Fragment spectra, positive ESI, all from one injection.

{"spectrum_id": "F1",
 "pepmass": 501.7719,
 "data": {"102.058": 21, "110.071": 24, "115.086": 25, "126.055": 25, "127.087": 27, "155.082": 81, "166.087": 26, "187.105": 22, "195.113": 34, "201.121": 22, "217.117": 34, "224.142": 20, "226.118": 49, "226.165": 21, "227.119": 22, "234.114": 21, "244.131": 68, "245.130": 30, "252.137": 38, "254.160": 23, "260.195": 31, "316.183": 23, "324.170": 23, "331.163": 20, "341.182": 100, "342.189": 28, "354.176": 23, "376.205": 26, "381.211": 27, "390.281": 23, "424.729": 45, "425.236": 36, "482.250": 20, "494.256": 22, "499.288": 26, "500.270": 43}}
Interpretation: By mass alone: 166.087 C9H12NO2+, 127.087 C6H11N2O+, 126.055 C6H8NO2+, 115.086 C5H11N2O+. No confident formula. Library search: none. RT 2.7 min.

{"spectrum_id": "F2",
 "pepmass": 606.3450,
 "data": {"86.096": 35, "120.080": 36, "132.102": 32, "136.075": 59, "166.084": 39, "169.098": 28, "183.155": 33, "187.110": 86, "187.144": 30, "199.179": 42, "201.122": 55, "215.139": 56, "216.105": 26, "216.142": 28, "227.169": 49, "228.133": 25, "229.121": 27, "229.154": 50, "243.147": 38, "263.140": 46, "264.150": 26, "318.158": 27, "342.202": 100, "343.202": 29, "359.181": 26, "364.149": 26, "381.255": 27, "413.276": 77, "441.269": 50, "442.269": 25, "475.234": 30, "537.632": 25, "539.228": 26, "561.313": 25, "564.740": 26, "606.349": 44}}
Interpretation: By mass alone: 132.102 C6H14NO2+, 86.096 C5H12N+. Often a marker: 86.096 (leucine or isoleucine immonium); isomers are possible. No confident formula. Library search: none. RT 4.2 min.

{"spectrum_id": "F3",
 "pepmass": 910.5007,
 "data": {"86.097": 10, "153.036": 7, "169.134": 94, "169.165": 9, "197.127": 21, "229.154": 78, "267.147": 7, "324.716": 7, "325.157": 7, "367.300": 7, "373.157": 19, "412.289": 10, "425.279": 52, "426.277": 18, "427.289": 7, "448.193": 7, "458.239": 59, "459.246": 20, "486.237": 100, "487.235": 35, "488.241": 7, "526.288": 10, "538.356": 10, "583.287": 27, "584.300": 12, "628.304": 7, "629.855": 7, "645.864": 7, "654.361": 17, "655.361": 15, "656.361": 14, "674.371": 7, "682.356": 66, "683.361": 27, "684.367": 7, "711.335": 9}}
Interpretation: By mass alone: 169.134 C9H17N2O+, 86.097 C5H12N+. No confident formula. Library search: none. RT 4.8 min.

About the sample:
Source given for the study: Pseudomonas aeruginosa group
Mass spectrometer: maXis
This injection: health: cystic fibrosis; material: sputum (uncultured)
Study: WinCF pH Experiments
Keywords: cystic fibrosis
